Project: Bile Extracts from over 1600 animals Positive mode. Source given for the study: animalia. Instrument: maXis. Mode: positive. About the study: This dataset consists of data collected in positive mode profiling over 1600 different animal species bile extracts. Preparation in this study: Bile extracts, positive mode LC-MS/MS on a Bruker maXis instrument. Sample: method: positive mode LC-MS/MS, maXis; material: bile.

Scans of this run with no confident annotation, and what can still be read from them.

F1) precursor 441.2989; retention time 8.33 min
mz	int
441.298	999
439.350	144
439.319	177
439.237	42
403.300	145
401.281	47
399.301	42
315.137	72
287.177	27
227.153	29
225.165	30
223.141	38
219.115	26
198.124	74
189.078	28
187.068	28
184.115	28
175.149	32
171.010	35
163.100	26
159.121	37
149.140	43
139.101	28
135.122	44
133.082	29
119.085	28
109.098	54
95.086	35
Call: Best ion formula, uncertain: C26H42NaO4+. A better scan would help confirm this.

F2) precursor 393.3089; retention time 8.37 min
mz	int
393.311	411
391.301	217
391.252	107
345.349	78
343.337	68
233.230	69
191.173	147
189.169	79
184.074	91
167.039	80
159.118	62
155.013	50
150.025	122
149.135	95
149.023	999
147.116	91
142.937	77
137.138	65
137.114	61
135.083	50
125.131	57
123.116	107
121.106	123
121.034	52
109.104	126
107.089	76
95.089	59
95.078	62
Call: Best ion formula, uncertain: C26H42NaO+. Another ion of the same compound would help confirm this. Some main peaks are unassigned, so the spectrum may be mixed.

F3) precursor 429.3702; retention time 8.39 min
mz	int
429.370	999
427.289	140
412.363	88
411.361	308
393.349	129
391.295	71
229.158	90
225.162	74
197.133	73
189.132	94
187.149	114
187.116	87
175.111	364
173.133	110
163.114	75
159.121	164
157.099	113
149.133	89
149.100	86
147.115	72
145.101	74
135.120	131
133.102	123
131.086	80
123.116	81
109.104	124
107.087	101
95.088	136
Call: [M+H]+ of C29H48O2; a weak lead is CCC(CCC(C)C1CCC2C3C(=O)C=C4CC(O)CCC4(C)C3CCC12C)C(C)C or something close to it. A better scan would help confirm this.
Structure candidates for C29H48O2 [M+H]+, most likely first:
  CCC(CCC(C)C1CCC2C3C(=O)C=C4CC(O)CCC4(C)C3CCC12C)C(C)C (0.31)
  CCC(CCC(C)C1CCC2C3C(C=O)=C4CC(O)CCC4(C)C3CCC12C)C(C)C (0.07)
  Stigmastane-3,6-dione, CCC(CCC(C)C1CCC2C3CC(=O)C4CC(=O)CCC4(C)C3CCC12C)C(C)C (0.05)
  none of these (0.57)
Peak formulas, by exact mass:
  123.116 C9H15+
  131.086 C10H11+
  133.102 C10H13+
  145.101 C11H13+
  147.115 C11H15+
  149.133 C11H17+
  173.133 C13H17+
  175.111 C12H15O+
  187.149 C14H19+
  197.133 C15H17+
  225.162 C17H21+
  229.158 C16H21O+
  393.349 C29H45+
  411.361 C29H47O+
  429.370 C29H49O2+ (precursor)

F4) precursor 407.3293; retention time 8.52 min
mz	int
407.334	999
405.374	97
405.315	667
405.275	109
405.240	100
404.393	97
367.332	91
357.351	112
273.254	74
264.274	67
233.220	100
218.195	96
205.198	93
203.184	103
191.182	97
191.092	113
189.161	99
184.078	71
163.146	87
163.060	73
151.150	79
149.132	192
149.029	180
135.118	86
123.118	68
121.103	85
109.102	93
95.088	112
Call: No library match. No formula scored well. By mass alone: 149.132 C11H17+, 123.118 C9H15+, 109.102 C8H13+.

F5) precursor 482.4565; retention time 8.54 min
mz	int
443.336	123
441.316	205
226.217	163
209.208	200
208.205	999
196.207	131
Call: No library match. Formula candidates: C30H60NO3+ (score 0.92, explains 39%). Top candidate: [M+H]+ of C30H59NO3. Assuming C30H60NO3+: fragment formulas: 226.217 C14H28NO+, 208.205 C14H26N+, 196.207 C13H26N+.

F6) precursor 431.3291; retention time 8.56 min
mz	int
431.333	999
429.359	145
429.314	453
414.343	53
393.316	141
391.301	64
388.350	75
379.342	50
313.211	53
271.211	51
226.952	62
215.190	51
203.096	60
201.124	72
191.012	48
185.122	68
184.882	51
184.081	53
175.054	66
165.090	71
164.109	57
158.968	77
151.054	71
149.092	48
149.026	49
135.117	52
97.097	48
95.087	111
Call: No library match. No formula scored well. By mass alone: 135.117 C10H15+, 95.087 C7H11+.

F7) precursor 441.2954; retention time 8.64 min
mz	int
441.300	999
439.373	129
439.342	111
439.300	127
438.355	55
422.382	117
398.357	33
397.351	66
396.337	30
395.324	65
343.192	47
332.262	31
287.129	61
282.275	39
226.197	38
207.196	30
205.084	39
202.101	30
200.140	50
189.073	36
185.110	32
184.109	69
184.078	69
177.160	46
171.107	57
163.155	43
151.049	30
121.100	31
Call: Best ion formula, uncertain: C26H42NaO4+. A better scan would help confirm this.

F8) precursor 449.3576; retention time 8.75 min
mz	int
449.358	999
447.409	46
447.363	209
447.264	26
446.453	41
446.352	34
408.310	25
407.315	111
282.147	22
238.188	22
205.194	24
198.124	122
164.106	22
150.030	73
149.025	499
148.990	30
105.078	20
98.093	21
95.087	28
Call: The ion is C26H50NaO4+. A better scan would help confirm this.

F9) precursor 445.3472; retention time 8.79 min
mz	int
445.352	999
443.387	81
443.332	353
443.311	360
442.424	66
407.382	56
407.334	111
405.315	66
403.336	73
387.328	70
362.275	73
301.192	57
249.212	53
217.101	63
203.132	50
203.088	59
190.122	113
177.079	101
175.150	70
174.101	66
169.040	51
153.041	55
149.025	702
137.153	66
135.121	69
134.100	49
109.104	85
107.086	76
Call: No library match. No formula scored well. Mass differences fit C2H2O to 403.336. By mass alone: 107.086 C8H11+.

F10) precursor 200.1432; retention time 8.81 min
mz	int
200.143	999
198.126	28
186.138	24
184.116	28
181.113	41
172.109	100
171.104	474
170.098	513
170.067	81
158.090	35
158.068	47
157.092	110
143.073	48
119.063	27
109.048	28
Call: Best ion formula, uncertain: C14H18N+. The call may need more than this one scan.
Peak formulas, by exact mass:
  170.098 C12H12N+
  200.143 C14H18N+ (precursor)

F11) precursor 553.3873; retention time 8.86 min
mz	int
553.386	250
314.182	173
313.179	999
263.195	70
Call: Ion C30H58NaO5S+, likely [M+Na]+ of C30H58O5S; structure open.
Structure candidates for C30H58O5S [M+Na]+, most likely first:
  Didodecyl 3,3'-sulphinylbispropionate, CCCCCCCCCCCCOC(=O)CC[S+]([O-])CCC(=O)OCCCCCCCCCCCC (0.37)
  none of these (0.63)
Peak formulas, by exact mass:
  313.179 C15H30NaO3S+
  553.386 C30H58NaO5S+ (precursor)

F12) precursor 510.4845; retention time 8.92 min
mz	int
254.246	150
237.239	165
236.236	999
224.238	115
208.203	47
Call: Probably Cer 32:1;O2, C32H63NO3, as [M+H]+.
Peak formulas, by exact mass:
  224.238 C15H30N+
  236.236 C16H30N+
  254.246 C16H32NO+

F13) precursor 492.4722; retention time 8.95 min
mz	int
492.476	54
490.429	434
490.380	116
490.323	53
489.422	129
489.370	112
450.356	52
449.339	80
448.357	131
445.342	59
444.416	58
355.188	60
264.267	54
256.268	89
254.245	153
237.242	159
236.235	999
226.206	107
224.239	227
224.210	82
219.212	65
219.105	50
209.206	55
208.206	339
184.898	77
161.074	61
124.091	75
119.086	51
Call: A weak lead: Cer 32:1;O2, C32H63NO3, [M+H-H2O]+.
Peak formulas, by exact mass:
  119.086 C9H11+
  208.206 C14H26N+
  219.212 C16H27+
  224.239 C15H30N+
  236.235 C16H30N+
  254.245 C16H32NO+
  264.267 C18H34N+
  444.416 C30H54NO+
  492.476 C32H62NO2+ (precursor)

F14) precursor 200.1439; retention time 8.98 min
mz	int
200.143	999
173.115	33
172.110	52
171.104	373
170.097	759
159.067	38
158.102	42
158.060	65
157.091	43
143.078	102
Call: Ion C14H18N+, likely [M+H]+ of C14H17N; structure open. A better scan would help confirm this.
Peak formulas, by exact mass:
  170.097 C12H12N+
  200.143 C14H18N+ (precursor)

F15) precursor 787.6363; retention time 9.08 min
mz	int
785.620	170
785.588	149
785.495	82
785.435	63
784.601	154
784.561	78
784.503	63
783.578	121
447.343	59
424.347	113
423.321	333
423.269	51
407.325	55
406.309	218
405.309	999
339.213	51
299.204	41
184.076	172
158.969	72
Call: Best ion formula, uncertain: C54H84NaO2+.
Peak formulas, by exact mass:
  339.213 C26H27+
  405.309 C27H42NaO+
  407.325 C27H44NaO+
  423.269 C31H35O+
  423.321 C27H44NaO2+

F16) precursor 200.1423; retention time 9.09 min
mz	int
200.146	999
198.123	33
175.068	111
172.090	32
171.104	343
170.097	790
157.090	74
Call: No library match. Formula candidates: C14H18N+ (score 0.91, explains 53%). Top candidate: [M+H]+ of C14H17N.

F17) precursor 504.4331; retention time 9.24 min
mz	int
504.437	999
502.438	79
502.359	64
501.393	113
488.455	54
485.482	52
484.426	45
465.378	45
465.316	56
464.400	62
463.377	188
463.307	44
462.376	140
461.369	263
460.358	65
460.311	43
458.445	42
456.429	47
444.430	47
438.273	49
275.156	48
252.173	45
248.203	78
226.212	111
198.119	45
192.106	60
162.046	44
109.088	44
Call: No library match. No formula scored well. Mass differences fit HF to 484.426, CH4S to 456.429.

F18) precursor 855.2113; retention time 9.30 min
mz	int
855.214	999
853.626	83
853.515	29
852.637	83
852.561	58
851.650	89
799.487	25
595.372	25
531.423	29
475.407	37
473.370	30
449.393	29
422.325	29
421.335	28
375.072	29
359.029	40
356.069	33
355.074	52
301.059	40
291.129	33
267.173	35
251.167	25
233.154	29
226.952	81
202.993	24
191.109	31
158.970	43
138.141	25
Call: Best ion formula, uncertain: C42H40NaO18+. A better scan would help confirm this.

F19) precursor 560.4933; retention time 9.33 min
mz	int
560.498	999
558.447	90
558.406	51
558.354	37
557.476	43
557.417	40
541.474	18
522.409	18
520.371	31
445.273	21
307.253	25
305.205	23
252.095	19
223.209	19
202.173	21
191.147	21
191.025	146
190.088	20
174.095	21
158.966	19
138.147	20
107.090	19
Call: Likely inorganic or metal-containing ion. A better scan would help confirm this.
